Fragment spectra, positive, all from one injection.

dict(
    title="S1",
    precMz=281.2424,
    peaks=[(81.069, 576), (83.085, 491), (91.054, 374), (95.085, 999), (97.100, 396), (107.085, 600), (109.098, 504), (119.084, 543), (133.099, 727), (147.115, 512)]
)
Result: No confident match or formula. tR 6.8 min.

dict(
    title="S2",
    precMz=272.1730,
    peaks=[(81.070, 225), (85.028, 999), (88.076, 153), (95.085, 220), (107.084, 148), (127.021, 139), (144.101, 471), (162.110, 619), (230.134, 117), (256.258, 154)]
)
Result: Low-mass fragments fit 88.076 C4H10NO+. tR 5.2 min.

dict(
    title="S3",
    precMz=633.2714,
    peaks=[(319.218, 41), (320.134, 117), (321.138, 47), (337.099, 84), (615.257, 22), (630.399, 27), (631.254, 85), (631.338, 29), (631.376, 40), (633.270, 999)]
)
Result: Candidate ion formulas, none certain: C37H37N4O6+ (73% of fragment height). tR 6.3 min.

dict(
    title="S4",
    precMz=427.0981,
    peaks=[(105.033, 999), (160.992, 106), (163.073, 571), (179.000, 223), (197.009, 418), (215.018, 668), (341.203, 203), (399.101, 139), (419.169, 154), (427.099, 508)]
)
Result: Candidate ion formulas, none certain: C17H19N2O11+ (66% of fragment height). tR 6.6 min.

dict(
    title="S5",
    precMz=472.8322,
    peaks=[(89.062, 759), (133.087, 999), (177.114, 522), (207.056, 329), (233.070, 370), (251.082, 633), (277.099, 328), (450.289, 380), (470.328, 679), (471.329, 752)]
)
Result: Low-mass fragments fit 89.062 C4H9O2+. Commonly read as 89.062 (polyethylene glycol unit), though other structures fit. tR 7.2 min.

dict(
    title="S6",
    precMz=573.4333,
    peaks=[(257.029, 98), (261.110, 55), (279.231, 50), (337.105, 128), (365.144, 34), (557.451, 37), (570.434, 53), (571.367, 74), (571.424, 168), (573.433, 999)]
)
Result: Not annotated. tR 8.8 min.

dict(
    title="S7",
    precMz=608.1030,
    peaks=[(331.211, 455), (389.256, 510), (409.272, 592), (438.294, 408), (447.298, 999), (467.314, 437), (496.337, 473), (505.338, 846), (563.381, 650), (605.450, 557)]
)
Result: Likely inorganic or metal-containing ion. A better scan would help confirm this. Confidence 0.58. tR 10.5 min.

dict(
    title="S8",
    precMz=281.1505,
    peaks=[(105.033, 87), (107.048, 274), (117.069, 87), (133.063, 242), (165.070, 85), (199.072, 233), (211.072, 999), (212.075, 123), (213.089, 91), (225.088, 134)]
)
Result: Ion formula probably C19H21O2+. A better scan would help confirm this. Much of the strong signal is not assigned to this ion. tR 5.1 min.

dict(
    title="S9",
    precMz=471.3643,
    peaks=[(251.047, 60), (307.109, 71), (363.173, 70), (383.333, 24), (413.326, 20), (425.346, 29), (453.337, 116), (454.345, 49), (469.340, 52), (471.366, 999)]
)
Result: Unknown. tR 7.8 min.

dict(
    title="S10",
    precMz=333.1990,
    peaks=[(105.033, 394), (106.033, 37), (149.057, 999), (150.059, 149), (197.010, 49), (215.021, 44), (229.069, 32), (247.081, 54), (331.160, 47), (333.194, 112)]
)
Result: Ion formula probably C20H27O4+. What was isolated is the M+2 isotope of that ion. tR 6.2 min.

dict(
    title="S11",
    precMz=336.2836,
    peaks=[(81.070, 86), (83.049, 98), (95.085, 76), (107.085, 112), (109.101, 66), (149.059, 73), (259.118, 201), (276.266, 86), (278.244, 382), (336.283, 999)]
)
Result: Mass differences fit C2H4O2 to 276.266. tR 5.8 min.

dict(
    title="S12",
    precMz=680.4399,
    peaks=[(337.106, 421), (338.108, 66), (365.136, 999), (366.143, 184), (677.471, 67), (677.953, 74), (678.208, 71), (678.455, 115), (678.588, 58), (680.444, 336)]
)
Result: Candidate ion formulas, none certain: C37H62NO10+ (52% of fragment height). tR 9.2 min.

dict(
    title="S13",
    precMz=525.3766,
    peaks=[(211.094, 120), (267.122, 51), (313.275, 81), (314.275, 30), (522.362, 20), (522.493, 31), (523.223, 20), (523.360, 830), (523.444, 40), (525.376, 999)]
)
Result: C28H54NaO7+; most likely C28H54O7 as [M+Na]+. No structure assigned. tR 8.5 min.

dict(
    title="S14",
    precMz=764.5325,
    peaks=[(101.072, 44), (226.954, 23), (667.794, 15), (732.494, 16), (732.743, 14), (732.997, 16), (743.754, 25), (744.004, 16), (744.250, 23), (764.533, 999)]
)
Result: Low-mass fragments fit 101.072 C4H9N2O+. tR 11.4 min.

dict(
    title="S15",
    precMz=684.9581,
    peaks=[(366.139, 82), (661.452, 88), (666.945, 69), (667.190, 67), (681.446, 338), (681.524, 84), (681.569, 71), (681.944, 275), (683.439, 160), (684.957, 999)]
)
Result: Mass differences fit H2O to 666.945. tR 9.2 min.

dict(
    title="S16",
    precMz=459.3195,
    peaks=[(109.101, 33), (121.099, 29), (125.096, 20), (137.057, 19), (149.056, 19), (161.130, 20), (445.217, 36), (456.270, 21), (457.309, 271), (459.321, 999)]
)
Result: Candidate ion formulas, none certain: C27H43N2O4+ (65% of fragment height); C22H43N4O6+ (73% of fragment height). tR 5.7 min.

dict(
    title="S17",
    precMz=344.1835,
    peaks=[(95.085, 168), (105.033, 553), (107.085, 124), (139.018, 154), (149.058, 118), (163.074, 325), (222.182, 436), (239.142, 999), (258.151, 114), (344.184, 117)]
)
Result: No annotation. tR 5.0 min.

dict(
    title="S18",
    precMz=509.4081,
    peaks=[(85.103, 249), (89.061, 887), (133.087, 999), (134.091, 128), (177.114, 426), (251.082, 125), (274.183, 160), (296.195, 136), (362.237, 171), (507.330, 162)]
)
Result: Low-mass fragments fit 89.061 C4H9O2+, 85.103 C6H13+. Commonly read as 89.061 (polyethylene glycol unit), though other structures fit. tR 7.3 min.

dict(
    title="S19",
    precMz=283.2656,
    peaks=[(81.072, 490, "C6H9+"), (83.087, 636, "C6H11+"), (93.071, 561, "C7H9+"), (95.087, 801, "C7H11+"), (97.066, 474, "C6H9O+"), (97.103, 542, "C7H13+"), (107.087, 804, "C8H11+"), (121.103, 702, "C9H13+"), (135.118, 999, "C10H15+"), (149.134, 542, "C11H17+")]
)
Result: C18H35O2+; most likely C18H34O2 as [M+H]+. No structure assigned. A better scan would help confirm this. Confidence 0.80. tR 7.1 min.

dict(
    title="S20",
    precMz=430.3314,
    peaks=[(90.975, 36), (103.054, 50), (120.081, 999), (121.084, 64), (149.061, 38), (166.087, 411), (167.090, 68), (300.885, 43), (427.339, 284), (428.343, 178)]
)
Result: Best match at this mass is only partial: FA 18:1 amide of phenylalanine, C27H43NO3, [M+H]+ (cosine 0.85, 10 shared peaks). tR 8.5 min.

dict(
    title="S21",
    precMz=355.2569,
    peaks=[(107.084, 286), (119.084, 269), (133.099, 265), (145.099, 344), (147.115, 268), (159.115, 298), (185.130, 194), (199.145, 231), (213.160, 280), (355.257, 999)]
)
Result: Candidate ion formulas, none certain: C19H35N2O4+ (91% of fragment height). Top candidate: [M+H]+ of C19H34N2O4. Under C19H35N2O4+: fragment formulas: 213.160 C11H21N2O2+, 199.145 C10H19N2O2+, 185.130 C9H17N2O2+, 159.115 C7H15N2O2+, 147.115 C6H15N2O2+, 145.099 C6H13N2O2+, 133.099 C5H13N2O2+, 119.084 C4H11N2O2+, 107.084 C8H11+. tR 5.2 min.

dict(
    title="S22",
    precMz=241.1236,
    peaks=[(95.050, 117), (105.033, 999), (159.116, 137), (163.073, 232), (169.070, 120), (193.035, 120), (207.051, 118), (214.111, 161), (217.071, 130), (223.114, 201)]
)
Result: Ion formula probably C16H17O2+. tR 5.1 min.

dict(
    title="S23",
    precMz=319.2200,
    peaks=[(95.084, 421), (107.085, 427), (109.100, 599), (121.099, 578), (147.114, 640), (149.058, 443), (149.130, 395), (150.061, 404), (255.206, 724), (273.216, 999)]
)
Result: Mass differences fit CH2O2 to 273.216, CH2O2 + H2O to 255.206. Candidate ion formulas, none certain: C15H31N2O5+ (81% of fragment height). tR 5.9 min.

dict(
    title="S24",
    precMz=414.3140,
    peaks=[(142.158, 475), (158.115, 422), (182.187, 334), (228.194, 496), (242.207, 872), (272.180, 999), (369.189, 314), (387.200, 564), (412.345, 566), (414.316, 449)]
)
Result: Low-mass fragments fit 142.158 C9H20N+. tR 5.0 min.

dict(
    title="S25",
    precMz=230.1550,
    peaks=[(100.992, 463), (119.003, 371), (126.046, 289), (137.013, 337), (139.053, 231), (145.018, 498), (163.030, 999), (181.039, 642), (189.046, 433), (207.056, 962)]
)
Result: Reads as calcium adduct ion (CaC11H26O2+). Confidence 0.63. tR 7.5 min.

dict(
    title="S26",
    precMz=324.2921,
    peaks=[(81.072, 687, "C6H9+"), (93.072, 343, "C7H9+"), (95.088, 999, "C7H11+"), (107.087, 318, "C8H11+"), (109.102, 512, "C8H13+"), (121.103, 323, "C9H13+"), (133.104, 262, "C10H13+"), (135.118, 292, "C10H15+"), (306.283, 635, "C20H36NO+ (H2O lost)"), (307.268, 266, "C20H35O2+ (NH3 lost)")]
)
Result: Likely the lipid NAE 18:2 (C20H37NO2, [M+H]+). Confidence 0.71. tR 7.2 min.

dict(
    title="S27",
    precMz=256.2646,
    peaks=[(88.077, 142, "C4H10NO+"), (102.093, 114, "C5H12NO+"), (116.108, 84, "C6H14NO+"), (145.020, 37), (189.042, 42), (252.952, 48), (256.266, 999, "precursor")]
)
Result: [M+H]+ of C16H33NO; a weak lead is Palmitamide, CCCCCCCCCCCCCCCC(N)=O or something close to it. A better scan would help confirm this. Confidence 0.58. tR 7.8 min.
Candidates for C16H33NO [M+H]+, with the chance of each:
Palmitamide, CCCCCCCCCCCCCCCC(N)=O (40%)
N-methylpentadecanamide, CCCCCCCCCCCCCCC(=O)NC (4%)
none of these (56%)

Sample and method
Organism or sample type: Homo sapiens
Acquired on: impact
Run details: material: Stool; method: C18 RP-UHPLC, positive mode, Bruker Maxis Impact
Title: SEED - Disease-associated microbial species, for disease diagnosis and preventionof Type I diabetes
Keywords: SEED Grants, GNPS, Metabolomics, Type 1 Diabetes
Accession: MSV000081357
